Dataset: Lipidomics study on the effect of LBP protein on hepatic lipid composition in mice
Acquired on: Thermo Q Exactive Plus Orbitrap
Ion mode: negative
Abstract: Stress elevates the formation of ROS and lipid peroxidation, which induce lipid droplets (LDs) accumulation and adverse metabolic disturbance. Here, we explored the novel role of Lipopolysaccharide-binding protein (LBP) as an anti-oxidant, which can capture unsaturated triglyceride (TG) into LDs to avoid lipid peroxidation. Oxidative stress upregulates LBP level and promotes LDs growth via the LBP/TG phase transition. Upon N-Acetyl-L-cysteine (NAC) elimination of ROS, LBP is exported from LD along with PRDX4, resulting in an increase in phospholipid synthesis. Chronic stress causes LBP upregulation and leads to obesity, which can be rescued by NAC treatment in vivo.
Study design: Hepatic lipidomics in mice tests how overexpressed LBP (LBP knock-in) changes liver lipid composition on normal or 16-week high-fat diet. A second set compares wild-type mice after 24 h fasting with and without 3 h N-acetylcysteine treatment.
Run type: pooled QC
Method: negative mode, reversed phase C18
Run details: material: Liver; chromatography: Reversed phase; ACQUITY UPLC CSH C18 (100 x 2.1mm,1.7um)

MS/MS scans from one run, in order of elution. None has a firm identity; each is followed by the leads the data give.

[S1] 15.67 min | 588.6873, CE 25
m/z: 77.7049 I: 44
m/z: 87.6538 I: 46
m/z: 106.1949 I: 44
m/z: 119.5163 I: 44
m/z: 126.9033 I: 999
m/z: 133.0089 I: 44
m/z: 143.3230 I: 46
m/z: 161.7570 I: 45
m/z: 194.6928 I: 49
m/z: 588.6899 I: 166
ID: Reads as inorganic or metal-containing ion. A better scan would help confirm this. Estimated probability 0.78.

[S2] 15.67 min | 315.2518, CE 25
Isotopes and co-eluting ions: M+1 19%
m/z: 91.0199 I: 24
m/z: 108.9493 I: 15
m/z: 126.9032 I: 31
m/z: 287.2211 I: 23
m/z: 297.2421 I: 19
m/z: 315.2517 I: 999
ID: Ion formula probably C18H35O4-.

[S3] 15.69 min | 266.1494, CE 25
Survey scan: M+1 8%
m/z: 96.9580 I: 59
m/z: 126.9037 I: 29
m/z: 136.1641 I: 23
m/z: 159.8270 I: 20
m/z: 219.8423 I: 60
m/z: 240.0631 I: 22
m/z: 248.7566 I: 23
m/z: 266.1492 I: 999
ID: Ion formula probably C12H25O4S-. The selected precursor is its M+1 isotope peak.

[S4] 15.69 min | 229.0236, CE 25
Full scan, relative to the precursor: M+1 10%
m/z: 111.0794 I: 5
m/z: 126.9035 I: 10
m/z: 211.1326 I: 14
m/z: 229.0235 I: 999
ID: Reads as inorganic or metal-containing ion. A better scan would help confirm this. Estimated probability 0.78.

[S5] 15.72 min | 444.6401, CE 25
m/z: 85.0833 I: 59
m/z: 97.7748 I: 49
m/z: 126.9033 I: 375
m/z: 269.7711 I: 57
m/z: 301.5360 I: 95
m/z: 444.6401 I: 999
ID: Reads as inorganic or metal-containing ion. A better scan would help confirm this. Estimated probability 0.78.

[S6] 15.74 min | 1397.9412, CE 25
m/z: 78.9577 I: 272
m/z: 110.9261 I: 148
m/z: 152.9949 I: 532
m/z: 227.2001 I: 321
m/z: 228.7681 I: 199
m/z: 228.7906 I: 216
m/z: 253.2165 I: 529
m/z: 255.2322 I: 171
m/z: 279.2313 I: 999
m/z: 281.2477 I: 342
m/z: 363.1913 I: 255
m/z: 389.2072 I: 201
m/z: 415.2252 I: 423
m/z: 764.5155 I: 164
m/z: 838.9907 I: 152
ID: A weak lead: CL 68:5, C77H140O17P2, [M-H]-. Estimated probability 0.52.
Peak formulas, by exact mass: 415.2252 C28H31O3- | 389.2072 C19H34O6P- | 363.1913 C17H32O6P- | 279.2313 C18H31O2- | 227.2001 C14H27O2- | 152.9949 C3H6O5P- | 78.9577 O3P-

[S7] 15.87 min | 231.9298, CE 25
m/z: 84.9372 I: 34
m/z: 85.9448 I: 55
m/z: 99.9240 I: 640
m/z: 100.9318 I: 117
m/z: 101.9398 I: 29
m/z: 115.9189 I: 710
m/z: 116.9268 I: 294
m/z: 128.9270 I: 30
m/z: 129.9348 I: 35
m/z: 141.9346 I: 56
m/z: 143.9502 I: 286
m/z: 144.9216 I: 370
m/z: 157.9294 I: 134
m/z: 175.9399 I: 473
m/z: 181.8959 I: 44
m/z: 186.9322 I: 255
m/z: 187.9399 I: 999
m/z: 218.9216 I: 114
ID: Reads as inorganic or metal-containing ion. Estimated probability 0.80.

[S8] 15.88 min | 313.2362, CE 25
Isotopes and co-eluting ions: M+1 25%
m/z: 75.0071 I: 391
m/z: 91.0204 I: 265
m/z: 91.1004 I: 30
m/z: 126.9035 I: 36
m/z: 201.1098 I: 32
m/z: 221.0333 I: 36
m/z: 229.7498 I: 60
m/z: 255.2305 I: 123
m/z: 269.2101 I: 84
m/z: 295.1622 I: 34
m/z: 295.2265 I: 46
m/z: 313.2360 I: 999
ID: Ion formula probably C18H33O4-. A better scan would help confirm this.
